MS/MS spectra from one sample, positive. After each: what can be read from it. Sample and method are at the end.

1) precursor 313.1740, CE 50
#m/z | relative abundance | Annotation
70.0650 | 999 | C4H8N+
84.0807 | 94 | C5H10N+
86.0962 | 283 | C5H12N+
107.0207 | 97 | C3H4N2NaO+
Result: Tentative composition C13H26N2NaO5+. This ion alone may not settle the call. Observed at 671 s.

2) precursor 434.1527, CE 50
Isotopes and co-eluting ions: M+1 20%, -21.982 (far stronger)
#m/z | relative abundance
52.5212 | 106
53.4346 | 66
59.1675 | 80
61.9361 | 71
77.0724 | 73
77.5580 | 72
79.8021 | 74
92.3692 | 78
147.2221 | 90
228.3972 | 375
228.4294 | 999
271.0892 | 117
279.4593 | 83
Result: Composition C18H25N3NaO8+; not identified further. This ion alone may not settle the call. Much of the strong signal is not assigned to this ion. Observed at 671 s.

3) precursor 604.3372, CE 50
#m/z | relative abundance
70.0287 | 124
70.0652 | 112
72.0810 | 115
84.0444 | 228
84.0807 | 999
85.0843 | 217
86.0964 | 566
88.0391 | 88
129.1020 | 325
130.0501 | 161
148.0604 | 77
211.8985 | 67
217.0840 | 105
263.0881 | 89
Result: Composition C26H47N6O10+; not identified further. What was isolated is the M+1 isotope of that ion. The spectrum may be mixed. Observed at 671 s.

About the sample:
Sample origin: Escherichia coli
Mass spectrometer: Thermo Orbitrap Exploris 240
Sample: time: 2 h; material: culture supernatant; strain: clinical isolate; treatment: untreated growth control; sample source: E coli bacteria medium supernatant; timepoint: 2h
Study: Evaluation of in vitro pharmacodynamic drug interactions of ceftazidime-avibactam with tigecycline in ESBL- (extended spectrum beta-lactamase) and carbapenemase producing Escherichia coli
